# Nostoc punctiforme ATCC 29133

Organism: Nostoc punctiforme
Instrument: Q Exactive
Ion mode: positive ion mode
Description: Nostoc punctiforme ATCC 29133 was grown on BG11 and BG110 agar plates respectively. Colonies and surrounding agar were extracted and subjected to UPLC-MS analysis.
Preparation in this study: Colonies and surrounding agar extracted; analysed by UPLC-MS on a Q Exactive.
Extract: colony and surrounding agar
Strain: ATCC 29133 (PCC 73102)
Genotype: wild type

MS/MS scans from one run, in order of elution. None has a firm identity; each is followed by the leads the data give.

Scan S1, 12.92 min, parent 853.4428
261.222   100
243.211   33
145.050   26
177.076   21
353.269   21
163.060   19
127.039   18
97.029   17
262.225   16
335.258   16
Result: By mass alone: 97.029 C5H5O2+.

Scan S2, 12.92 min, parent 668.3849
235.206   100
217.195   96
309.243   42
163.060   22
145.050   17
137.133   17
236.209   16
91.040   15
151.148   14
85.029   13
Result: Ion formula probably C31H58NO14+.
Annotated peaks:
85.029 C4H5O2+
91.040 C3H7O3+
137.133 C10H17+
145.050 C6H9O4+
151.148 C11H19+
163.060 C6H11O5+
217.195 C16H25+
235.206 C16H27O+
309.243 C19H33O3+

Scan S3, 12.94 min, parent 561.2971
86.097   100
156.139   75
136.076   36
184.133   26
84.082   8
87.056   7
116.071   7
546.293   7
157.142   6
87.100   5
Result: By mass alone: 116.071 C5H10NO2+, 87.056 C3H7N2O+, 86.097 C5H12N+, 84.082 C5H10N+. Commonly read as 86.097 (leucine or isoleucine immonium), though other structures fit.

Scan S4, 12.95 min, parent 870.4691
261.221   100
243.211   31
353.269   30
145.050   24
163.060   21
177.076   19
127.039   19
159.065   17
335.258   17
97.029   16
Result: Ion formula probably C40H72NO19+. Confidence 0.59.
Annotated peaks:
97.029 C5H5O2+
127.039 C6H7O3+
145.050 C6H9O4+
159.065 C7H11O4+
163.060 C6H11O5+
177.076 C7H13O5+
243.211 C18H27+
261.221 C18H29O+
335.258 C21H35O3+
353.269 C21H37O4+

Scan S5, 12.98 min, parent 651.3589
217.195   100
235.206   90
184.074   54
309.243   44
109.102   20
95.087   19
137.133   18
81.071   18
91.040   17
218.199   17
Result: By mass alone: 137.133 C10H17+, 109.102 C8H13+, 95.087 C7H11+, 91.040 C3H7O3+, 81.071 C6H9+.

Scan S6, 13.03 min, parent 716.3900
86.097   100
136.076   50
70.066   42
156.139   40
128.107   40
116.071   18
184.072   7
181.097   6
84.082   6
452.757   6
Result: By mass alone: 116.071 C5H10NO2+, 86.097 C5H12N+, 84.082 C5H10N+, 70.066 C4H8N+. Commonly read as 70.066 (proline immonium), though other structures fit.

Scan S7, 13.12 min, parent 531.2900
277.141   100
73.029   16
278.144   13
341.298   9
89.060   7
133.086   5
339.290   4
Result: By mass alone: 89.060 C4H9O2+, 73.029 C3H5O2+.

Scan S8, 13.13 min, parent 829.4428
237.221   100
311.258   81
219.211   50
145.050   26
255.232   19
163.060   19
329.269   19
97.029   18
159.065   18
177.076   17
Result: By mass alone: 97.029 C5H5O2+.

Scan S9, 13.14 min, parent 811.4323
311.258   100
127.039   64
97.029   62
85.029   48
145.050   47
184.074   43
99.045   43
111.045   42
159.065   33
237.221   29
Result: By mass alone: 111.045 C6H7O2+, 99.045 C5H7O2+, 97.029 C5H5O2+, 85.029 C4H5O2+.

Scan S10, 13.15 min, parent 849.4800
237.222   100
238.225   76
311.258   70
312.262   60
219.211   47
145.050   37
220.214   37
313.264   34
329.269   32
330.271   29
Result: No confident match or formula.

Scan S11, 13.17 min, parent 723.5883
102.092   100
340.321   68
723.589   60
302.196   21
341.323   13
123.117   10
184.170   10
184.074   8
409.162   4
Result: Likely formula C42H78N2O7 ([M+H]+, ion C42H79N2O7+). Confidence 0.75.
Annotated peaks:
102.092 C5H12NO+
123.117 C9H15+
184.170 C11H22NO+
302.196 C15H28NO5+
340.321 C21H42NO2+
723.589 C42H79N2O7+ precursor
Ranked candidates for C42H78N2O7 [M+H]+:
CCCCCCCCCCCCCCCC(=O)OCCN1C(C)(C)CC(OC(=O)CCC(=O)OC2CC(C)(C)N(CCO)C(C)(C)C2)CC1(C)C (in silico) 0.19
none of these 0.81

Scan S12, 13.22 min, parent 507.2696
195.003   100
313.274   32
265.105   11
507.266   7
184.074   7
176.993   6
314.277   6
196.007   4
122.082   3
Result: Likely the lipid LPG 16:0 (C22H45O9P, [M+Na]+). Confidence 0.86.
Annotated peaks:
176.993 C3H7NaO5P+
195.003 C3H9NaO6P+
313.274 C19H37O3+ (C3H8NaO6P lost)
507.266 C22H45NaO9P+ precursor

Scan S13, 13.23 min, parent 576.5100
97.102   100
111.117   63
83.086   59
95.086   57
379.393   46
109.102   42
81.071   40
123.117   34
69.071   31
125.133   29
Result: By mass alone: 125.133 C9H17+, 123.117 C9H15+, 111.117 C8H15+, 109.102 C8H13+, 97.102 C7H13+, 95.086 C7H11+, 83.086 C6H11+, 81.071 C6H9+, 69.071 C5H9+. Candidate ion formulas, none certain: C35H66N3O3+, score 0.47.

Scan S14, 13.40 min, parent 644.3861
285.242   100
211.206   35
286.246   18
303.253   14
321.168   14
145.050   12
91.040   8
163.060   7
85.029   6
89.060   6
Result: Ion formula probably C29H58NO14+.
Annotated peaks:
85.029 C4H5O2+
89.060 C4H9O2+
91.040 C3H7O3+
145.050 C6H9O4+
163.060 C6H11O5+
211.206 C14H27O+
285.242 C17H33O3+
303.253 C17H35O4+

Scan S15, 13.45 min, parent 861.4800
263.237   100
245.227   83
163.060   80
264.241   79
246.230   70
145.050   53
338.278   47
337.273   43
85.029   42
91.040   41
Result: By mass alone: 91.040 C3H7O3+, 85.029 C4H5O2+.

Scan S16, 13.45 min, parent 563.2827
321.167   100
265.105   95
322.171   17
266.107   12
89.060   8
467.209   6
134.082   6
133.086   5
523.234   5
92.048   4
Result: By mass alone: 134.082 C5H12NO3+, 89.060 C4H9O2+.

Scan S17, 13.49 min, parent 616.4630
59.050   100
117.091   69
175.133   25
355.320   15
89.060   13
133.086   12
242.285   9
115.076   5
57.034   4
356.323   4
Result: [M+NH4]+ of C30H62O11, probably PPG (10), CC(O)COC(C)COC(C)COC(C)COC(C)COC(C)COC(C)COC(C)COC(C)COC(C)CO. Class: Organooxygen compounds. Confidence 0.78.
Annotated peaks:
57.034 C3H5O+
59.050 C3H7O+
89.060 C4H9O2+
115.076 C6H11O2+
117.091 C6H13O2+
133.086 C6H13O3+
175.133 C9H19O3+
242.285 C16H36N+
Ranked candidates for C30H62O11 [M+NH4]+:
PPG (10), CC(O)COC(C)COC(C)COC(C)COC(C)COC(C)COC(C)COC(C)COC(C)COC(C)CO 0.78
CC(O)COC(C)COC(C)COC(C)COC(C)COCC(C)OCC(C)OCC(C)OCC(C)OCC(C)O 0.06
none of these 0.16

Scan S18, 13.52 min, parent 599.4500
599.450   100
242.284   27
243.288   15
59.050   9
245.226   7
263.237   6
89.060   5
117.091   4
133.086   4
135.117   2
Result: Ion formula C32H64NaO8+; adduct and structure open. This ion alone may not settle the call.

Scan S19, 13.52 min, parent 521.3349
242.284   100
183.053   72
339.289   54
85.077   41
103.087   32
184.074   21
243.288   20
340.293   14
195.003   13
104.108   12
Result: By mass alone: 104.108 C5H14NO+, 103.087 C4H11N2O+, 85.077 C4H9N2+.

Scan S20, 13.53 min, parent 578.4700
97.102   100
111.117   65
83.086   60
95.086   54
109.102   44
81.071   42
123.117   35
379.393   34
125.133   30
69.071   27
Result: Tentatively CC(O)CCCCCCCCCCCCCCCCCCCCCC(O)CCOC1OC(CO)C(O)C(O)C1O or a related isomer (C32H64O8, [M+H]+). What was isolated is the M+1 isotope of that ion. Confidence 0.60.

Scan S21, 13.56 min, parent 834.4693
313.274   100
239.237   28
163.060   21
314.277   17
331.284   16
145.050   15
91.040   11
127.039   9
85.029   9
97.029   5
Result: By mass alone: 97.029 C5H5O2+, 91.040 C3H7O3+, 85.029 C4H5O2+.

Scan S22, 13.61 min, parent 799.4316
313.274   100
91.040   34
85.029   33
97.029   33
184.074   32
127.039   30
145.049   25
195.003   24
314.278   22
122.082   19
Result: By mass alone: 122.082 C4H12NO3+, 97.029 C5H5O2+, 91.040 C3H7O3+, 85.029 C4H5O2+.

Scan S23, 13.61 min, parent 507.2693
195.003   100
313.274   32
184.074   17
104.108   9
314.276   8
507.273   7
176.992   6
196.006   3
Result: Likely the lipid LPG 16:0 (C22H45O9P, [M+Na]+). Confidence 0.86.
Annotated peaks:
176.992 C3H7NaO5P+
184.074 C9H12O4+•
195.003 C3H9NaO6P+
313.274 C19H37O3+ (C3H8NaO6P lost)
507.273 C22H45NaO9P+ precursor

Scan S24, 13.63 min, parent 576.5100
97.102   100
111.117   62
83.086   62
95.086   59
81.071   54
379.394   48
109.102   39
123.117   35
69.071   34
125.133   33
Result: By mass alone: 125.133 C9H17+, 123.117 C9H15+, 111.117 C8H15+, 109.102 C8H13+, 97.102 C7H13+, 95.086 C7H11+, 83.086 C6H11+, 81.071 C6H9+, 69.071 C5H9+. Candidate ion formulas, none certain: C35H66N3O3+, score 0.41.

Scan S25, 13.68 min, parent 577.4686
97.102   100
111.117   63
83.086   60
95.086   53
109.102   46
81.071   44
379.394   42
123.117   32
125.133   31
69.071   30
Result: Likely CC(O)CCCCCCCCCCCCCCCCCCCCCC(O)CCOC1OC(CO)C(O)C(O)C1O or a close isomer (C32H64O8, [M+H]+). Class: Fatty Acyls. Confidence 0.87.
Annotated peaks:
69.071 C5H9+
81.071 C6H9+
83.086 C6H11+
95.086 C7H11+
97.102 C7H13+
109.102 C8H13+
111.117 C8H15+
123.117 C9H15+
125.133 C9H17+
379.394 C26H51O+ (C6H14O7 lost)
Ranked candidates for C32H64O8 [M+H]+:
CC(O)CCCCCCCCCCCCCCCCCCCCCC(O)CCOC1OC(CO)C(O)C(O)C1O 0.37
none of these 0.63

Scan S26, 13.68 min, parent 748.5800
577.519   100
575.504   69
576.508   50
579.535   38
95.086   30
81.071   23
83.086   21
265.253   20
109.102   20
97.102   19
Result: By mass alone: 109.102 C8H13+, 97.102 C7H13+, 95.086 C7H11+, 83.086 C6H11+, 81.071 C6H9+.

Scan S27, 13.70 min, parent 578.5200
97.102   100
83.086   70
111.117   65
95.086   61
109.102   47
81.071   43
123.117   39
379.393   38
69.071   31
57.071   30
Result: By mass alone: 123.117 C9H15+, 111.117 C8H15+, 109.102 C8H13+, 97.102 C7H13+, 95.086 C7H11+, 83.086 C6H11+, 81.071 C6H9+, 69.071 C5H9+, 57.071 C4H9+.

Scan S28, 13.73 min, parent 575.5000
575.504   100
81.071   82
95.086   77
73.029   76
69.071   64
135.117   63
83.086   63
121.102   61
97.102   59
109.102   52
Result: Likely formula C37H68O5 ([M+H-H2O]+, ion C37H67O4+). Confidence 0.78.
Annotated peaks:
69.071 C5H9+
73.029 C3H5O2+
81.071 C6H9+
83.086 C6H11+
95.086 C7H11+
97.102 C7H13+
109.102 C8H13+
121.102 C9H13+
135.117 C10H15+
575.504 C37H67O4+ precursor

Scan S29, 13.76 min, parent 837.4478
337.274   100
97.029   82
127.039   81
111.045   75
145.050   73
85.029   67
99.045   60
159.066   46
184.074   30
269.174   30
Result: By mass alone: 111.045 C6H7O2+, 99.045 C5H7O2+, 97.029 C5H5O2+, 85.029 C4H5O2+.

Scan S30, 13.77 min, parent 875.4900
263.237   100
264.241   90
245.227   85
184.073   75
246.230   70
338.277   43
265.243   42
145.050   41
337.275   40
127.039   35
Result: No annotation.

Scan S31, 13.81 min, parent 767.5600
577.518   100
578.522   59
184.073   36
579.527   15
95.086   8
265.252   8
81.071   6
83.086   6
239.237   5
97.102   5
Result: By mass alone: 95.086 C7H11+, 83.086 C6H11+, 81.071 C6H9+.

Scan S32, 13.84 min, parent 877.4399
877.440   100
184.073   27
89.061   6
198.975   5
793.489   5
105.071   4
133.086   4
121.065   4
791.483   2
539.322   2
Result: By mass alone: 133.086 C6H13O3+, 121.065 C8H9O+, 105.071 C8H9+, 89.061 C4H9O2+. Commonly read as 89.061 (polyethylene glycol unit), though other structures fit.

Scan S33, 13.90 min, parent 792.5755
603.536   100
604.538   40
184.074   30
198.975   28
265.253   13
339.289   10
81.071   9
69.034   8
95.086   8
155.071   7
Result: Ion formula probably C42H83NO10P+. Class: Glycerophospholipids. Confidence 0.89.
Annotated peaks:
69.034 C4H5O+
81.071 C6H9+
95.086 C7H11+
155.071 C8H11O3+
184.074 C5H15NO4P+
265.253 C18H33O+
603.536 C39H71O4+ (C3H12NO6P lost)

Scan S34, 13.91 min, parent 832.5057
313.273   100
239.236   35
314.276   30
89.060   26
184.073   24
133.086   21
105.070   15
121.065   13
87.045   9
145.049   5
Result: Ion formula probably C42H74NO15+. This scan alone may not settle the call.
